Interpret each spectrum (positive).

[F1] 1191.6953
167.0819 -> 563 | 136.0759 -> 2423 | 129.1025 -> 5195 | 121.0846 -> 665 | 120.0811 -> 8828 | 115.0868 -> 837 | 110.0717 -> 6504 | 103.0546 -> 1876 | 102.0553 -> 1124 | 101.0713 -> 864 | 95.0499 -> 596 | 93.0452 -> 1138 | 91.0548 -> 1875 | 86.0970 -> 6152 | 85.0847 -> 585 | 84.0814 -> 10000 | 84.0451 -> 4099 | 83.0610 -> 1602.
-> Tentative composition C56H95N12O16+. Likely class: Carboxylic acids and derivatives. Estimated probability 0.78. Elutes at 356 s.
Peak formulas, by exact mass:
- m/z 167.0819 C8H11N2O2+
- m/z 136.0759 C8H10NO+
- m/z 129.1025 C6H13N2O+
- m/z 120.0811 C8H10N+
- m/z 115.0868 C5H11N2O+
- m/z 110.0717 C5H8N3+
- m/z 103.0546 C8H7+
- m/z 102.0553 C4H8NO2+
- m/z 101.0713 C4H9N2O+
- m/z 95.0499 C6H7O+
- m/z 93.0452 C5H5N2+
- m/z 91.0548 C7H7+
- m/z 86.0970 C5H12N+
- m/z 84.0814 C5H10N+
- m/z 84.0451 C4H6NO+
- m/z 83.0610 C4H7N2+

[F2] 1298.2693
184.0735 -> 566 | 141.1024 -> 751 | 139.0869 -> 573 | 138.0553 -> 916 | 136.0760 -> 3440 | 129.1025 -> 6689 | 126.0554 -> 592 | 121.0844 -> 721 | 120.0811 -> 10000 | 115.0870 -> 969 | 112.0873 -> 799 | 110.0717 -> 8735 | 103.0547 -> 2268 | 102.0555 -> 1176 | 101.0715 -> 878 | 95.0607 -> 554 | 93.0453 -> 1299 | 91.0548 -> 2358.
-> Fragments with one fitting formula: 126.0554 C6H8NO2+, 120.0811 C8H10N+, 115.0870 C5H11N2O+, 112.0873 C5H10N3+, 110.0717 C5H8N3+, 103.0547 C8H7+, 102.0555 C4H8NO2+, 101.0715 C4H9N2O+, 95.0607 C5H7N2+, 93.0453 C5H5N2+, 91.0548 C7H7+. Often a marker: 120.0811 (phenylalanine immonium), 110.0717 (histidine immonium), 91.0548 (benzyl or tropylium); isomers are possible. No formula scored well. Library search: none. Elutes at 154 s.

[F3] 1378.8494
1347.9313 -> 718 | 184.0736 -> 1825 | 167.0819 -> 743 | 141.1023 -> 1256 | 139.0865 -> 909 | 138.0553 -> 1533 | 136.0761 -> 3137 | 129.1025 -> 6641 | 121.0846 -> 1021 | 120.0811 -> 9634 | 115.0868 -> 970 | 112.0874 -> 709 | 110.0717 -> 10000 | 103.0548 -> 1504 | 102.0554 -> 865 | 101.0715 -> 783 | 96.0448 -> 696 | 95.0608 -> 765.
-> Fragments with one fitting formula: 136.0761 C8H10NO+, 120.0811 C8H10N+, 115.0868 C5H11N2O+, 112.0874 C5H10N3+, 110.0717 C5H8N3+, 103.0548 C8H7+, 102.0554 C4H8NO2+, 101.0715 C4H9N2O+, 96.0448 C5H6NO+, 95.0608 C5H7N2+. Often a marker: 136.0761 (tyrosine immonium), 120.0811 (phenylalanine immonium), 110.0717 (histidine immonium); isomers are possible. No formula scored well. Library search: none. Elutes at 167 s.

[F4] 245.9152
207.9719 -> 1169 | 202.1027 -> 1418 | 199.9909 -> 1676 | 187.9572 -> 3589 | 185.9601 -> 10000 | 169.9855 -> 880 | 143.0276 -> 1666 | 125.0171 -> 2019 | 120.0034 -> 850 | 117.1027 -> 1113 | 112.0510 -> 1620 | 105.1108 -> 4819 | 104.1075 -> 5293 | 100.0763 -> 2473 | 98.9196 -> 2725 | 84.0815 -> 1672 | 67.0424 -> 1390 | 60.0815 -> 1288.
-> No formula scored well. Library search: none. Elutes at 19 s.

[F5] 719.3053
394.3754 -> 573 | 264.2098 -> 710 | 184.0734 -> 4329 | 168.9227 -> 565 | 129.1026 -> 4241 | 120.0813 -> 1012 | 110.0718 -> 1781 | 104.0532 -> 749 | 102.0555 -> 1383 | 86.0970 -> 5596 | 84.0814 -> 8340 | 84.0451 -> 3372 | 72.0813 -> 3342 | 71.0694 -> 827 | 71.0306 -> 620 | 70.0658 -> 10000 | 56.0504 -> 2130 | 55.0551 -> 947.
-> Fragments with one fitting formula: 129.1026 C6H13N2O+, 120.0813 C8H10N+, 110.0718 C5H8N3+, 102.0555 C4H8NO2+, 86.0970 C5H12N+, 84.0814 C5H10N+, 84.0451 C4H6NO+, 72.0813 C4H10N+, 70.0658 C4H8N+, 56.0504 C3H6N+, 55.0551 C4H7+. Often a marker: 110.0718 (histidine immonium), 84.0814 (lysine or pipecolate immonium), 84.0451 (glutamate or glutamine fragment); isomers are possible. Ranked ion formulas (unconfirmed): C28H51N2O19+ 0.13. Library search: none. Elutes at 360 s.

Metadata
Sample origin: Mus musculus
Mass spectrometer: Q Exactive Plus
Study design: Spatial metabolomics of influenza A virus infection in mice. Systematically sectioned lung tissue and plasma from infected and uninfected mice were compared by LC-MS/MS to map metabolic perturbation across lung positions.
Treatment: influenza A virus infection
Material: lung tissue
Method: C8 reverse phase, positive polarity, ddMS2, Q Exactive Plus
Health: influenza
Extract: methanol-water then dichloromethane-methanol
Latitude and longitude as deposited: 35.19 N, 97.44 W
Project: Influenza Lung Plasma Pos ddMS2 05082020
